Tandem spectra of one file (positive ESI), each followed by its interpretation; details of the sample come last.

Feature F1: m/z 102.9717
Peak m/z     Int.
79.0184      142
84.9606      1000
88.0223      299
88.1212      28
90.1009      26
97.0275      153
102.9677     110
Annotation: Likely inorganic or metal-containing ion. A better scan would help confirm this. Confidence 0.78. It comes off at 4.2 min.

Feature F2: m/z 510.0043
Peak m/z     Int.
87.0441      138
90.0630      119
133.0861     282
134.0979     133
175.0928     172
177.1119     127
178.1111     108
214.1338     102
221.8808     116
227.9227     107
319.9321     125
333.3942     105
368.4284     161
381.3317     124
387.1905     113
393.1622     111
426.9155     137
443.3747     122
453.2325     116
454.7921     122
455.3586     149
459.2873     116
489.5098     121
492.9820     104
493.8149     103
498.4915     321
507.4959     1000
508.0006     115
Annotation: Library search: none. No confident formula. Neutral losses: NH3 to 492.9820. Fragments with one fitting formula: 87.0441 C4H7O2+. It comes off at 4.2 min.

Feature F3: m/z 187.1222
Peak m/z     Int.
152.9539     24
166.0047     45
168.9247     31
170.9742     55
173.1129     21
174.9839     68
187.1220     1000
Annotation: Composition C10H16N2Na+; not identified further. Another ion of the same compound would help confirm this. It comes off at 4.2 min.

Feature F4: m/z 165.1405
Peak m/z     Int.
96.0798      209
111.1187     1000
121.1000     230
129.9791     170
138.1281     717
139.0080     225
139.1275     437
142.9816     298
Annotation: Likely formula C10H16N2 ([M+H]+, ion C10H17N2+). Confidence 0.88. It comes off at 4.3 min.
Chance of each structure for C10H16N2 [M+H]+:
- 2,5-diisocyano-2,5-dimethylhexane, [C-]#[N+]C(C)(C)CCC(C)(C)[N+]#[C-], p=0.30
- 1,8-diisocyanooctane, [C-]#[N+]CCCCCCCC[N+]#[C-], p=0.15
- 2,2,5,5-tetramethylhexanedinitrile, CC(C)(C#N)CCC(C)(C)C#N, p=0.11
- 2,5-diisocyano-2,4-dimethylhexane, [C-]#[N+]C(C)C(C)CC(C)(C)[N+]#[C-], p=0.05
- other, p=0.39
Annotated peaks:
- 96.0798: C6H10N+ (C4H7N lost)
- 111.1187: C8H15+ (C2H2N2 lost)
- 121.1000: C9H13+ (CH4N2 lost)
- 138.1281: C9H16N+ (HCN lost)

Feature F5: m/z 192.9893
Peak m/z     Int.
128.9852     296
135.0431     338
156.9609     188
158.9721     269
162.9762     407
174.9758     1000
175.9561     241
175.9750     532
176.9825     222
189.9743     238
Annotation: Tentative composition C3H7NaO6P+. A better scan would help confirm this. Some main peaks are unassigned, so the spectrum may be mixed. It comes off at 4.3 min.

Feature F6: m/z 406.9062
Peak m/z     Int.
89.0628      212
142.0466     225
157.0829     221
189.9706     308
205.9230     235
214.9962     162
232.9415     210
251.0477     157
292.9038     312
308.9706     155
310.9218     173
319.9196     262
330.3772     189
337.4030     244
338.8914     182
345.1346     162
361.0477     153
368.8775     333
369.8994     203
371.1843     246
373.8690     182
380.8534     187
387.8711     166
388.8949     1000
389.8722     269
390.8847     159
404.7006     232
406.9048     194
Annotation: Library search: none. No confident formula. Neutral losses: H2O to 388.8949. It comes off at 4.4 min.

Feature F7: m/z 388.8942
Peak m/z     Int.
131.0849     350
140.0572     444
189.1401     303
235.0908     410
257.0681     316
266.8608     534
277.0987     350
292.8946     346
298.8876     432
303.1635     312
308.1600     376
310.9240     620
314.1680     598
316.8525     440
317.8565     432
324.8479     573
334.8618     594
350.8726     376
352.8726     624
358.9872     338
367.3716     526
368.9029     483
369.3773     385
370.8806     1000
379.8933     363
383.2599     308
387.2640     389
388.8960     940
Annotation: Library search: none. No confident formula. Neutral losses: H2O to 370.8806, 2 H2O to 352.8726, 3 H2O to 334.8618. It comes off at 4.4 min.

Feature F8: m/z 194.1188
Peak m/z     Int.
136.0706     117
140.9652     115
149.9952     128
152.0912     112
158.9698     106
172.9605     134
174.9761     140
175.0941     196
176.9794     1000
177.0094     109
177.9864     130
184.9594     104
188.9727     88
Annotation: Tentative composition C11H16NO2+. A better scan would help confirm this. Some main peaks are unassigned, so the spectrum may be mixed. It comes off at 4.4 min.

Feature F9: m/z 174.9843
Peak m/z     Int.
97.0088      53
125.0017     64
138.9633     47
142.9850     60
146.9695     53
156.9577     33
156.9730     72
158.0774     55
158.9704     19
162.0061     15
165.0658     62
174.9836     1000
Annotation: Likely inorganic or metal-containing ion. A better scan would help confirm this. Confidence 0.67. It comes off at 4.5 min.

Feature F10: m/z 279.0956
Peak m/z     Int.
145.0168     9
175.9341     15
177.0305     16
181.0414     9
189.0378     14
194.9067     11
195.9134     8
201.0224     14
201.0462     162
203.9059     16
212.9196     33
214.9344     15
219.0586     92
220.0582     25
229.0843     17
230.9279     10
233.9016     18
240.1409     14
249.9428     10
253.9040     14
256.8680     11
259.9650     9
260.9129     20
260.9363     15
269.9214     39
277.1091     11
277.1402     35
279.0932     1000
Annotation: [M+H]+ of C18H15OP; best candidate, uncertain: Triphenylphosphine oxide, O=P(c1ccccc1)(c1ccccc1)c1ccccc1. It comes off at 4.5 min.

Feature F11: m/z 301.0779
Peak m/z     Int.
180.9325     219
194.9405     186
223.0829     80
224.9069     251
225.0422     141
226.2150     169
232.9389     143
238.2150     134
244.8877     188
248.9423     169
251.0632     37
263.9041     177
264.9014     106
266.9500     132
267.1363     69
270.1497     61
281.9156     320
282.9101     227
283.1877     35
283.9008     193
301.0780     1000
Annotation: Tentative composition C18H15NaOP+. Another ion of the same compound would help confirm this. Some main peaks are unassigned, so the spectrum may be mixed. It comes off at 4.5 min.

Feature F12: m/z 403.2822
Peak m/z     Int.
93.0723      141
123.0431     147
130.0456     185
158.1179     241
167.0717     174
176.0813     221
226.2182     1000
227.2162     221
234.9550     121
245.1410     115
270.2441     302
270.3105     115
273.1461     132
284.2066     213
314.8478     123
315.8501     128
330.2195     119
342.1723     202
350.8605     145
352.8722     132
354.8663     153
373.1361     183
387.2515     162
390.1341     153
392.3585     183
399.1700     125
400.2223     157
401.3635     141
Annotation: Tentative composition C20H39N2O6+. A better scan would help confirm this. It comes off at 4.5 min.

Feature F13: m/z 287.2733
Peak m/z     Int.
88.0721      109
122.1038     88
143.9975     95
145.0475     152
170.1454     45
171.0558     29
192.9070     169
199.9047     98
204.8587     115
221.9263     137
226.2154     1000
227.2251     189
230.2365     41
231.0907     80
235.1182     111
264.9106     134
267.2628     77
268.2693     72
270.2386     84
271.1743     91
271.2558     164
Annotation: Tentative composition C16H35N2O2+. A better scan would help confirm this. Confidence 0.58. It comes off at 4.5 min.
Chance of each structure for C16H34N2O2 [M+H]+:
- N-[2-(2-hydroxyethylamino)ethyl]dodecanamide, CCCCCCCCCCCC(=O)NCCNCCO, p=0.21
- other, p=0.79
Annotated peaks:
- 226.2154: C14H28NO+ (C2H7NO lost)

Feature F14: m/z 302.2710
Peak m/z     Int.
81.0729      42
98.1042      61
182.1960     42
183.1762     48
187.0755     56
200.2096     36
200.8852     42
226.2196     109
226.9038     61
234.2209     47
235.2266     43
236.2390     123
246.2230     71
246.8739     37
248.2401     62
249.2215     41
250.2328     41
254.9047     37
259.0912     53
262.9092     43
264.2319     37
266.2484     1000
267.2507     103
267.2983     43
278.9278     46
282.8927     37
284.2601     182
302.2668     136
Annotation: Likely formula C17H35NO3 ([M+H]+, ion C17H36NO3+). A better scan would help confirm this. Confidence 0.73. It comes off at 4.6 min.
Annotated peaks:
- 183.1762: C12H23O+ (C5H13NO2 lost)
- 234.2209: C16H28N+ (CH8O3 lost)
- 236.2390: C16H30N+ (CH6O3 lost)
- 248.2401: C17H30N+ (3 H2O lost)
- 249.2215: C17H29O+ (2 H2O + NH3 lost)
- 266.2484: C17H32NO+ (2 H2O lost)
- 284.2601: C17H34NO2+ (H2O lost)
- 302.2668: C17H36NO3+ precursor

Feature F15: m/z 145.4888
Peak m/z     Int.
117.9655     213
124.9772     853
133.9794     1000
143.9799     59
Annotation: Likely inorganic or metal-containing ion. A better scan would help confirm this. Confidence 0.73. It comes off at 4.6 min.

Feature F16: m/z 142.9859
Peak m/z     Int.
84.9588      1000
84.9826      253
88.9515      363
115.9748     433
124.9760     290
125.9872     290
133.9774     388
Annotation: Likely inorganic or metal-containing ion. A better scan would help confirm this. Confidence 0.71. It comes off at 4.6 min.

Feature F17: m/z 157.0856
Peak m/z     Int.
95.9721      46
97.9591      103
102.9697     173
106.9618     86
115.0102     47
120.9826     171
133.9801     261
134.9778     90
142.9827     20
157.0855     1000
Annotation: Likely inorganic or metal-containing ion. A better scan would help confirm this. Confidence 0.77. It comes off at 4.7 min.

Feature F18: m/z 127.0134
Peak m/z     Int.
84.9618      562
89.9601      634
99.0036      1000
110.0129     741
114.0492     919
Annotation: Likely inorganic or metal-containing ion. A better scan would help confirm this. Confidence 0.56. It comes off at 4.8 min.

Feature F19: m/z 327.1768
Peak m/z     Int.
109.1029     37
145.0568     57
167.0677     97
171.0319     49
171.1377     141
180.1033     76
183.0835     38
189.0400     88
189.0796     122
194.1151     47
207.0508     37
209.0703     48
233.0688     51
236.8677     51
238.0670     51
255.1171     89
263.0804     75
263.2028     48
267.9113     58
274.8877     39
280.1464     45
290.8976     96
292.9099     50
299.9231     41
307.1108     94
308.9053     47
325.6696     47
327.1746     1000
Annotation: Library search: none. No confident formula. Fragments with one fitting formula: 109.1029 C8H13+. It comes off at 4.8 min.

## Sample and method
Sample origin: Homo sapiens
MS platform: maXis
Run details: material: facial skin swab; method: C18 reverse phase, ESI positive, maXis; clinical group: healthy; extract: ethanol-water 1:1
Title: Shiseido skin samples
Repository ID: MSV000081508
